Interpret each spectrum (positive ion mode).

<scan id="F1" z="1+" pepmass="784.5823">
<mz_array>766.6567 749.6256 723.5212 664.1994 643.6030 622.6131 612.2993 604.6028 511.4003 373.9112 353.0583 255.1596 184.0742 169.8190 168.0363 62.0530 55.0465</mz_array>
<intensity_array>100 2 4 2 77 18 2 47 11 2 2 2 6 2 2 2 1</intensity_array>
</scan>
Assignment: Best ion formula, uncertain: C44H83NO8P+. Elutes at 20.0 min.
Peak assignments: 643.6030: C43H79O3+ (loss of CH4NO5P); 622.6131: C40H80NO3+ (loss of C4H3O5P); 604.6028: C40H78NO2+ (loss of C4H5O6P); 184.0742: C5H15NO4P+

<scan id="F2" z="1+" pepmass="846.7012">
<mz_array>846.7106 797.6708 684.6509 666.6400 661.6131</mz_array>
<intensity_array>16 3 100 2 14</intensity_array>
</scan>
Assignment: Probably HexCer 42:0;O4, C48H95NO10, as [M+H]+. Elutes at 20.1 min.
Peak assignments: 846.7106: C48H96NO10+ (precursor); 684.6509: C42H86NO5+ (loss of C6H10O5)

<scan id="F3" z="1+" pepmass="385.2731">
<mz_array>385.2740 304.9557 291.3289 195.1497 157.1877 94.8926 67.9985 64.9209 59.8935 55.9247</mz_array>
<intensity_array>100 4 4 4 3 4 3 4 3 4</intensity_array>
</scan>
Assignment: The ion is C25H37O3+. A better scan would help confirm this. Elutes at 20.1 min.

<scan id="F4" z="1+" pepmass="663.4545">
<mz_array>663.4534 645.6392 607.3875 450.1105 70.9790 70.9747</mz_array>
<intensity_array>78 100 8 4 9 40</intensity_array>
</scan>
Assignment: The ion is C42H64O4P+. A better scan would help confirm this. Much of the strong signal is not assigned to this ion. Elutes at 20.2 min.

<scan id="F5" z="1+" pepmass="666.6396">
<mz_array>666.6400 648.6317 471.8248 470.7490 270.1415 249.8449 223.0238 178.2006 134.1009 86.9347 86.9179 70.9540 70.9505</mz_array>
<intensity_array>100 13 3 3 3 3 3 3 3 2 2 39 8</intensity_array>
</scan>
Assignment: Best ion formula, uncertain: C42H84NO4+. Elutes at 20.2 min.

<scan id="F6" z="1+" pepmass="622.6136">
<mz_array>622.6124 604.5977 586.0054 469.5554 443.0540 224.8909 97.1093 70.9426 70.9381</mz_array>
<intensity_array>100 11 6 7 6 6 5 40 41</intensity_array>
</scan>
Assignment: The ion is C40H80NO3+. A better scan would help confirm this. Elutes at 20.2 min.

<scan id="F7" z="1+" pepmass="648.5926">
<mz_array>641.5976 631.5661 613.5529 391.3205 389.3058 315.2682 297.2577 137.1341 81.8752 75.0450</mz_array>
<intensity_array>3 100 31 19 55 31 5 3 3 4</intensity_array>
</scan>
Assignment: Best ion formula, uncertain: C41H78NO4+. Elutes at 20.2 min.
Peak assignments: 631.5661: C41H75O4+ (loss of NH3); 613.5529: C41H73O3+ (loss of H2O + NH3); 391.3205: C25H43O3+; 315.2682: C22H35O+; 297.2577: C22H33+; 75.0450: C3H7O2+

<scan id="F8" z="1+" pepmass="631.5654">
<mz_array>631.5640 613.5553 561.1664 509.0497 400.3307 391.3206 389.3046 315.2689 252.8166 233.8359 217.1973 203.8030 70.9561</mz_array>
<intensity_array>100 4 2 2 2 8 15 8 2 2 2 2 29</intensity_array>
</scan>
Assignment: The ion is C41H75O4+. Class: Glycerolipids. A better scan would help confirm this. Elutes at 20.2 min.
Peak assignments: 631.5640: C41H75O4+ (precursor); 613.5553: C41H73O3+ (loss of H2O); 391.3206: C25H43O3+; 389.3046: C25H41O3+; 315.2689: C22H35O+; 217.1973: C16H25+

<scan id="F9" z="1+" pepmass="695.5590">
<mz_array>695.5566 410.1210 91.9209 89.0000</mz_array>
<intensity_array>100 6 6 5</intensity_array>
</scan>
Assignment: The ion is C43H76NaO5+. This ion alone may not settle the call. Elutes at 20.2 min.

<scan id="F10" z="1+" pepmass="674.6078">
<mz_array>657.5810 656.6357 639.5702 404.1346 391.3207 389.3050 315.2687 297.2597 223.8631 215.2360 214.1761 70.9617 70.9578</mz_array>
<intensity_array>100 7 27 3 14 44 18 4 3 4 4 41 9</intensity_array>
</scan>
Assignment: Best ion formula, uncertain: C43H80NO4+. Elutes at 20.2 min.
Peak assignments: 657.5810: C43H77O4+ (loss of NH3); 639.5702: C43H75O3+ (loss of H2O + NH3); 391.3207: C25H43O3+; 389.3050: C25H41O3+; 315.2687: C22H35O+

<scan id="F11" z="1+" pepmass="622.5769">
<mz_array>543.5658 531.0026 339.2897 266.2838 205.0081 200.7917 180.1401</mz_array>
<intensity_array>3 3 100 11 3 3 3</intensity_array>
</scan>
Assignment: C39H76NO4+; most likely C39H72O4 as [M+NH4]+. No structure assigned. Class: Glycerolipids. Elutes at 20.2 min.
Peak assignments: 339.2897: C21H39O3+; 266.2838: C18H36N+

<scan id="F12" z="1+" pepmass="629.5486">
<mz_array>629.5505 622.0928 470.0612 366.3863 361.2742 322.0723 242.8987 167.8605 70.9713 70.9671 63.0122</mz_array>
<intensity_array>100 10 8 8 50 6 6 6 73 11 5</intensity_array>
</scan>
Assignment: Best ion formula, uncertain: C41H73O4+. A better scan would help confirm this. Elutes at 20.3 min.

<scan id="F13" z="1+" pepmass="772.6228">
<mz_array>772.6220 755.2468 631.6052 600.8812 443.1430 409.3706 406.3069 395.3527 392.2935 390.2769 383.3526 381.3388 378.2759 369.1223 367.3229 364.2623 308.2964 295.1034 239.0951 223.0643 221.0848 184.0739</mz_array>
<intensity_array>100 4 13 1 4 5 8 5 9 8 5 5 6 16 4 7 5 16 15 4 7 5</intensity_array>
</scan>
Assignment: Best ion formula, uncertain: C44H87NO7P+. Class: Glycerophospholipids. Elutes at 20.4 min.
Peak assignments: 772.6220: C44H87NO7P+ (precursor); 631.6052: C42H79O3+ (loss of C2H8NO4P); 406.3069: C21H45NO4P+; 395.3527: C25H47O3+; 383.3526: C24H47O3+; 381.3388: C24H45O3+; 378.2759: C19H41NO4P+; 367.3229: C23H43O3+; 308.2964: C20H38NO+; 184.0739: C5H15NO4P+

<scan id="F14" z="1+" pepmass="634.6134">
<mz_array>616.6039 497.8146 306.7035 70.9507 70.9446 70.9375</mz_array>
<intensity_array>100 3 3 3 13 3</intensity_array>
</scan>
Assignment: Best ion formula, uncertain: C41H80NO3+. Elutes at 20.4 min.
Peak assignments: 616.6039: C41H78NO2+ (loss of H2O)

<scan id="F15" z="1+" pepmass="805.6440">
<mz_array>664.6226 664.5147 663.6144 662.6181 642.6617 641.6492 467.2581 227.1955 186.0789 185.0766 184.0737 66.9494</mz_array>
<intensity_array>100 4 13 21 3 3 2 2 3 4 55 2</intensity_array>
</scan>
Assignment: Best ion formula, uncertain: C44H90N2O8P+. This ion alone may not settle the call. Elutes at 20.4 min.
Peak assignments: 664.6226: C42H82NO4+ (loss of C2H8NO4P); 663.6144: C38H84N2O4P+ (loss of C6H6O4); 662.6181: C39H85NO4P+ (loss of C5H5NO4); 184.0737: C5H15NO4P+

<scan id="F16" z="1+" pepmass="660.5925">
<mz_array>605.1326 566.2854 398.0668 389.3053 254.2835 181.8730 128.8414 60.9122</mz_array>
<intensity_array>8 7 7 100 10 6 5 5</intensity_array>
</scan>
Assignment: Best ion formula, uncertain: C42H78NO4+. Elutes at 20.4 min.
Peak assignments: 389.3053: C25H41O3+; 254.2835: C17H36N+

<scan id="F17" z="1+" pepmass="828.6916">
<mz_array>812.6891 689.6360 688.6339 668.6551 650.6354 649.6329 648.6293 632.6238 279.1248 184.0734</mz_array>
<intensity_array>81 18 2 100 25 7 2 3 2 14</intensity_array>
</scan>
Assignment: C48H94NO9+; most likely C48H93NO9 as [M+H]+. No structure assigned. A better scan would help confirm this. Elutes at 20.4 min.
Candidates for C48H93NO9 [M+H]+, with the chance of each: CCCCCCCCCCCCCC=CC(O)C(COC1OC(CO)C(O)C(O)C1O)NC(=O)OCCCCCCCCCCCCCCCCCCCCCCC (0.06); not listed (0.94)
Peak assignments: 689.6360: C41H85O7+ (loss of C7H9NO2); 668.6551: C42H86NO4+ (loss of C6H8O5); 649.6329: C46H81O+ (loss of C2H13NO8)

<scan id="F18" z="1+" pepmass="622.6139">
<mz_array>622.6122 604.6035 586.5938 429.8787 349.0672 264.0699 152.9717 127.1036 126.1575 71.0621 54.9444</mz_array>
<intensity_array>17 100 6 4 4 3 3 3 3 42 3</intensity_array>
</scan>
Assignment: C40H80NO3+; most likely C40H79NO3 as [M+H]+. No structure assigned. Class: Sphingolipids. Elutes at 20.5 min.
Peak assignments: 622.6122: C40H80NO3+ (precursor); 604.6035: C40H78NO2+ (loss of H2O); 586.5938: C40H76NO+ (loss of 2 H2O)

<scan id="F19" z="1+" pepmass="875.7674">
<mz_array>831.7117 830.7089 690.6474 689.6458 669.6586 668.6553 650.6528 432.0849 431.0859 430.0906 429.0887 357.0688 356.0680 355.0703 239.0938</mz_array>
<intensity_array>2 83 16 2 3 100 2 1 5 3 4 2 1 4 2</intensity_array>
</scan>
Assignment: A weak lead: HexCer 44:0;O3, C50H99NO9, [M+NH4]+. Elutes at 20.5 min.
Peak assignments: 830.7089: C48H96NO9+ (loss of C2H7N); 668.6553: C42H86NO4+

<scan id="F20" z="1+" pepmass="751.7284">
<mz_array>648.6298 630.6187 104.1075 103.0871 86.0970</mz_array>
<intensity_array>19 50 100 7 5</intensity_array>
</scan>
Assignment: Low-mass fragments fit 104.1075 C5H14NO+, 103.0871 C4H11N2O+, 86.0970 C5H12N+. Often a marker: 104.1075 (choline); isomers are possible. Elutes at 20.6 min.

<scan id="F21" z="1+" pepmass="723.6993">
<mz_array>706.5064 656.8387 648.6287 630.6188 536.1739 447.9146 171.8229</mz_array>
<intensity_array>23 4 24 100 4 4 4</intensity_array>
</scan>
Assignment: Ranked ion formulas (unconfirmed): C45H91N2O4+, score 0.24. Elutes at 20.6 min.

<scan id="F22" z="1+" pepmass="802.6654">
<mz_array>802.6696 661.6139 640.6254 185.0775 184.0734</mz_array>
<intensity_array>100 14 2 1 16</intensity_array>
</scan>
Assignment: Probably PC O-38:1, C46H92NO7P, as [M+H]+. Elutes at 20.6 min.
Peak assignments: 802.6696: C46H93NO7P+ (precursor); 661.6139: C43H81O4+ (loss of C3H12NO3P); 640.6254: C40H82NO4+ (loss of C6H11O3P); 184.0734: C5H15NO4P+

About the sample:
Species: Mus musculus
Instrument: Q Exactive
Extract: chloroform lipid extract, 3x diluted
Genotype: wild type
Material: whole brain
Dataset: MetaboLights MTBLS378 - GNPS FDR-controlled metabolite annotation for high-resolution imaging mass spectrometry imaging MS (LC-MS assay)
Tags: GNPS Metabolomics MetaboLights
